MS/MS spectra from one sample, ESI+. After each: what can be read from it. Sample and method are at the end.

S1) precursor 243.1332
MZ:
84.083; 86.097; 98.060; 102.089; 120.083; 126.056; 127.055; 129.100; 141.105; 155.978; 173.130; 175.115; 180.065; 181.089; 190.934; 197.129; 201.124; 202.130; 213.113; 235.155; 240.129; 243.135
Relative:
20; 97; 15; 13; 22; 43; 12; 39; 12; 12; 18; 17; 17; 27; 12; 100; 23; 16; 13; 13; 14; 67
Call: Likely formula C11H18N2O4 ([M+H]+, ion C11H19N2O4+). Retention 2.3 min.

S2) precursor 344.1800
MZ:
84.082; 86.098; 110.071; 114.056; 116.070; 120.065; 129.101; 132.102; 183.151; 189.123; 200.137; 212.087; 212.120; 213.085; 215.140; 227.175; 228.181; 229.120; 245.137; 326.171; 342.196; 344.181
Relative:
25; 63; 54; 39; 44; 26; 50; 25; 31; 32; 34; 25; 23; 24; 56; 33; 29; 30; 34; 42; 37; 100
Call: Tentative composition C15H26N3O6+. This scan alone may not settle the call. (p = 0.72). Retention 2.3 min.
Fragment ions: 110.071 C5H8N3+; 114.056 C5H8NO2+; 116.070 C5H10NO2+; 120.065 C4H10NO3+; 129.101 C6H13N2O+; 132.102 C6H14NO2+; 189.123 C8H17N2O3+; 212.087 C5H14N3O6+; 215.140 C13H17N3+•; 227.175 C12H23N2O2+; 229.120 C13H15N3O+•; 245.137 C12H21O5+ (C3H5N3O lost); 326.171 C15H24N3O5+ (H2O lost); 344.181 C15H26N3O6+ precursor

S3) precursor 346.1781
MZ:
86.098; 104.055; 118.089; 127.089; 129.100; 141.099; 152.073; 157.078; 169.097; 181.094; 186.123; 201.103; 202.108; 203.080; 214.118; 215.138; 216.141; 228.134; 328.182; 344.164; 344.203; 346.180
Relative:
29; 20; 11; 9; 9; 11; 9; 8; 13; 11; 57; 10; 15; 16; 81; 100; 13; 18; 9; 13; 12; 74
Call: Tentative composition C15H28N3O4S+. (p = 0.61). Retention 2.4 min.
Structure candidates for C15H27N3O4S [M+H]+, most likely first: 19% Met-Pro-Val, CSCCC(N)C(=O)N1CCCC1C(=O)NC(C(=O)O)C(C)C; 81% none of these
Fragment ions: 169.097 C8H13N2O2+; 186.123 C8H16N3O2+; 201.103 C12H13N2O+; 202.108 C9H16NO4+; 214.118 C9H16N3O3+; 215.138 C10H19N2O3+; 228.134 C10H18N3O3+; 346.180 C15H28N3O4S+ precursor

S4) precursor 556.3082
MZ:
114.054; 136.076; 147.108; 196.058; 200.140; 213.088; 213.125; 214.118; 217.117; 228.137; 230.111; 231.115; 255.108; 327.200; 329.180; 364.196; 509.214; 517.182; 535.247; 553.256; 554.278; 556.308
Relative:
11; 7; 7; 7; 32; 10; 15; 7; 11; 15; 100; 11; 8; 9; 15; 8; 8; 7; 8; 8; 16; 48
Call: By mass alone: 136.076 C8H10NO+, 114.054 C5H8NO2+. Formula: undetermined. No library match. Retention 2.5 min.

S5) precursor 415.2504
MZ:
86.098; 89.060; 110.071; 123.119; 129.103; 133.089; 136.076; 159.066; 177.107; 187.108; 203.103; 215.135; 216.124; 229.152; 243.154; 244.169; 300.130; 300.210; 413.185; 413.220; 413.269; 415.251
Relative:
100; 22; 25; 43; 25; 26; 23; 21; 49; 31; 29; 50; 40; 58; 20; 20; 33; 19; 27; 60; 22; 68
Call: By mass alone: 159.066 C8H7N4+, 110.071 C5H8N3+, 89.060 C4H9O2+. Possible markers: 110.071 (histidine immonium), 89.060 (polyethylene glycol unit). Formula: undetermined. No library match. Retention 2.7 min.

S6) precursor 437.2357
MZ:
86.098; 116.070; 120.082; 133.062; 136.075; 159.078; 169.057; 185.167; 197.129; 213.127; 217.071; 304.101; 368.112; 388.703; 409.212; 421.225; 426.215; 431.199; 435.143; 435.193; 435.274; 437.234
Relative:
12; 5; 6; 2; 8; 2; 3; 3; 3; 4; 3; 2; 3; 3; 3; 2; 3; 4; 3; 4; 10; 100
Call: By mass alone: 116.070 C5H10NO2+. Formula: undetermined. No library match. Retention 2.7 min.

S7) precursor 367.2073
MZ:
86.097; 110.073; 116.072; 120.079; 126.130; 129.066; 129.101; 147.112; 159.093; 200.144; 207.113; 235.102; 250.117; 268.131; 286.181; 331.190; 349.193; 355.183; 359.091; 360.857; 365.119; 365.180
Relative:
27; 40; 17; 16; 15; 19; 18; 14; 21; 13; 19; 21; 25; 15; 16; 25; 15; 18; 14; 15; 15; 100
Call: By mass alone: 147.112 C6H15N2O2+, 129.066 C5H9N2O2+. Formula: undetermined. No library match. Retention 2.9 min.

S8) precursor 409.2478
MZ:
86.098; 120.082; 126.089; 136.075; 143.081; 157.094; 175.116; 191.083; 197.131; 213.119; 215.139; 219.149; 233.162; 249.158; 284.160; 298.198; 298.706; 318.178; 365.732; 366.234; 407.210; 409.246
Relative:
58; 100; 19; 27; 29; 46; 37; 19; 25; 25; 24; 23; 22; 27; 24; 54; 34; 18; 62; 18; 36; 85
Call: Tentative composition C25H33N2O3+. Retention 3.1 min.

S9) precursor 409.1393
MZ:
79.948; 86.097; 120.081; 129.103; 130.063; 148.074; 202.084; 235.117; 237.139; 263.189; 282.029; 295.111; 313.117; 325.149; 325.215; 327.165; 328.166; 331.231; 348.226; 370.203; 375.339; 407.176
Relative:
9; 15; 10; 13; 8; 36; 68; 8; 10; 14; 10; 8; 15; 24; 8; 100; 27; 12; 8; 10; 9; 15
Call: By mass alone: 86.097 C5H12N+. Formula: undetermined. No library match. Retention 3.5 min.

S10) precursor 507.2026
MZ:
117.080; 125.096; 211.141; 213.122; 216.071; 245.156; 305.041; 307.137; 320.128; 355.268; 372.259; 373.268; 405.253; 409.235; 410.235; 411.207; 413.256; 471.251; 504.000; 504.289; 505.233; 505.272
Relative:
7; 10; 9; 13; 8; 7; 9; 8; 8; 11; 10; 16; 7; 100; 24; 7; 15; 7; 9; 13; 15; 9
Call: Tentative composition C24H36NaO8S+. This scan alone may not settle the call. Much of the strong signal is not assigned to this ion. Retention 4.5 min.

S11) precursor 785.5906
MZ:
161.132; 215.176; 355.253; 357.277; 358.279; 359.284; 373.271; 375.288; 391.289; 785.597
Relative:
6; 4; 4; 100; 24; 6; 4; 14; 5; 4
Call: Ion formula C48H81O8+; adduct and structure open. This scan alone may not settle the call. (p = 0.97). Retention 6.0 min.
Fragment ions: 161.132 C12H17+; 357.277 C24H37O2+; 375.288 C24H39O3+; 785.597 C48H81O8+ precursor

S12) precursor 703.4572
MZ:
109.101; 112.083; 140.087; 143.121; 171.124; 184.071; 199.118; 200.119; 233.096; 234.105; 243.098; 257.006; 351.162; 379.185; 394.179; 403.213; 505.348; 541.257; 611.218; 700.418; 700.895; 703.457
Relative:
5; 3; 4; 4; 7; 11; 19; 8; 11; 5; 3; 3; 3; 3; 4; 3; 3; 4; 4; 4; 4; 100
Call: By mass alone: 171.124 C7H15N4O+, 109.101 C8H13+. Formula: undetermined. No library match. Retention 8.2 min.

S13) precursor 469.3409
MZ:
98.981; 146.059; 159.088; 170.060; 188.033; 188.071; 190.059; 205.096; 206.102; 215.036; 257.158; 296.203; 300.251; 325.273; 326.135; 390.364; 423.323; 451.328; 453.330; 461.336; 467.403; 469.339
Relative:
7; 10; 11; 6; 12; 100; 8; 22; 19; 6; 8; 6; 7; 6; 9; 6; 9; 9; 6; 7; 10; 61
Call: Probably FA 18:1 amide of tryptophan, C29H44N2O3, as [M+H]+. (p = 0.75). Retention 10.2 min.
Fragment ions: 146.059 C9H8NO+; 170.060 C11H8NO+; 188.033 C10H6NO3+; 188.071 C11H10NO2+; 205.096 C11H13N2O2+; 325.273 C20H37O3+; 469.339 C29H45N2O3+ precursor

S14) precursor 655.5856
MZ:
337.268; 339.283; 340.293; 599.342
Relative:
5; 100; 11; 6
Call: Tentative composition C38H80NaO6+. This scan alone may not settle the call. Much of the strong signal is not assigned to this ion. Retention 10.3 min.

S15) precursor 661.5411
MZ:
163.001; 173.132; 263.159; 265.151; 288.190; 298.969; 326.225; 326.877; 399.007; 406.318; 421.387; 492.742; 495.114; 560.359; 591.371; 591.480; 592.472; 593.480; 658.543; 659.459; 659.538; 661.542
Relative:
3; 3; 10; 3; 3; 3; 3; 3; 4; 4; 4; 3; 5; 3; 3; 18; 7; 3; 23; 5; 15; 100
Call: Neutral losses: C5H8 to 593.480. By mass alone: 173.132 C13H17+. Formula: undetermined. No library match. Retention 14.4 min.

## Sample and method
Species: Mus musculus
Acquired on: maXis
Run details: method: reverse phase C18, ESI positive, maXis Impact HD; extract: ethanol-water (9:1); time: 6 months; health: T1d, NASH driven HCC; material: feces; treatment: high-fat diet; antibiotics: none; strain: C57Bl/6
Dataset: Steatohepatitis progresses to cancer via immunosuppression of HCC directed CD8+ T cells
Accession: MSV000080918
